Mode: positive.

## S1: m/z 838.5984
- dominant (>30%): 117.0886 [C6H13O2+]; 836.6848; 227.1999 [C14H27O2+]; 347.1652; 541.1115; 364.1750; 115.1121 [C7H15O+]; 291.0747; 834.7078; 541.4167 [C33H58NaO4+]; 830.1306; 173.1512 [C10H21O2+]; 311.2869; 835.7249
Which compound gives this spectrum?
Ion formula probably C45H85NNaO11+. Another ion of the same compound would help confirm this. Retention 586 s.

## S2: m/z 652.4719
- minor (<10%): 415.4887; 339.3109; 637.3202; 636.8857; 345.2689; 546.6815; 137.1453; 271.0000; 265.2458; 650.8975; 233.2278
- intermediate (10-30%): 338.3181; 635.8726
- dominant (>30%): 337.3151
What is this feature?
Ion formula probably C35H68NNaO6P+. Another ion of the same compound would help confirm this. Much of the strong signal is not assigned to this ion. Retention 463 s.

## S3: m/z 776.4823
- intermediate (10-30%): 760.4949; 365.1290; 602.3234
- dominant (>30%): 341.2661 [C20H37O4+]; 401.2135; 273.1679 [C14H25O5+]; 759.4882; 111.0416 [C6H7O2+]; 201.1101 [C10H17O4+]; 473.2702 [C24H41O9+]; 129.0542 [C6H9O3+]; 601.3220 [C30H49O12+]; 741.4760; 101.0593 [C5H9O2+]
Identity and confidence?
C39H70NO14+; most likely C39H66O14 as [M+NH4]+. No structure assigned. Retention 467 s.

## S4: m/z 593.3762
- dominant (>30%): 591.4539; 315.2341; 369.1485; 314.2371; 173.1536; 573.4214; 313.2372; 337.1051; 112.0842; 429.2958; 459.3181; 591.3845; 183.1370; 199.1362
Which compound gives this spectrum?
Ion formula probably C32H58KO7+. Another ion of the same compound would help confirm this. Retention 522 s.

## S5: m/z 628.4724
- minor (<10%): 265.1620 [C16H25OS+]; 327.2017; 134.0886
- intermediate (10-30%): 285.2776 [C18H37O2+]; 133.0843; 415.2502 [C22H39O5S+]; 613.4766; 329.3020 [C20H41O3+]; 177.1111; 221.1365
- dominant (>30%): 611.4720; 612.4735
Annotation?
Ion formula probably C34H66N3O5S+. Retention 437 s.
Candidates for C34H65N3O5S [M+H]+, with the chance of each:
  Squalamine, CC(C)C(CCC(C)C1CCC2C3C(O)CC4CC(NCCCNCCCCN)CCC4(C)C3CCC12C)OS(=O)(=O)O, p=36%
  other, p=64%

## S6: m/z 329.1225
- minor (<10%): 109.0656 [C7H9O+]; 295.2241; 99.0478; 151.0718 [C4H11N2O4+]; 93.0703 [C7H9+]; 109.1029; 286.1794
- intermediate (10-30%): 105.0319 [C7H5O+]; 163.0715 [C5H11N2O4+]; 119.0473 [C8H7O+]; 121.0990 [C9H13+]; 311.2669; 293.2087
- dominant (>30%): 149.0574
Best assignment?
C16H17N4O4+; most likely C16H16N4O4 as [M+H]+. No structure assigned. This scan alone may not settle the call. Retention 341 s.

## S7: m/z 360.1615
- intermediate (10-30%): 164.0761
- dominant (>30%): 163.0740 [C10H11O2+]; 105.0324 [C7H5O+]
Identity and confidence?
Ion formula probably C16H26NO8+. This scan alone may not settle the call. Retention 263 s.

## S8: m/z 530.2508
- minor (<10%): 249.2251
- intermediate (10-30%): 377.1920; 391.2090 [C22H31O6+]; 178.0928; 120.0518; 337.0972; 192.1067; 392.2115; 123.0446 [C7H7O2+]; 496.3561
- dominant (>30%): 191.1053 [C12H15O2+]; 177.0899 [C11H13O2+]; 119.0473 [C8H7O+]; 105.0310 [C7H5O+]
What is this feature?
Ion formula probably C32H36NO6+. Retention 421 s.

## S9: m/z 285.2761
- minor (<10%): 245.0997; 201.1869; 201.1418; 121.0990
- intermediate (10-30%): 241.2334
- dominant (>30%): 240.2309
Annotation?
Ion formula probably C18H37O2+. This scan alone may not settle the call. Retention 271 s.

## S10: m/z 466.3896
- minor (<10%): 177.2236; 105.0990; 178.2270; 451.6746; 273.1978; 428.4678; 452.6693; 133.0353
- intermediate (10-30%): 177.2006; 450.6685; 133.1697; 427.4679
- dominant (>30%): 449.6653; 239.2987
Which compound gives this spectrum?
Ion formula probably C28H52NO4+. Another ion of the same compound would help confirm this. Much of the strong signal is not assigned to this ion. Retention 462 s.

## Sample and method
Organism or sample type: Homo sapiens
Mass spectrometer: maXis
Material: skin swab
Title: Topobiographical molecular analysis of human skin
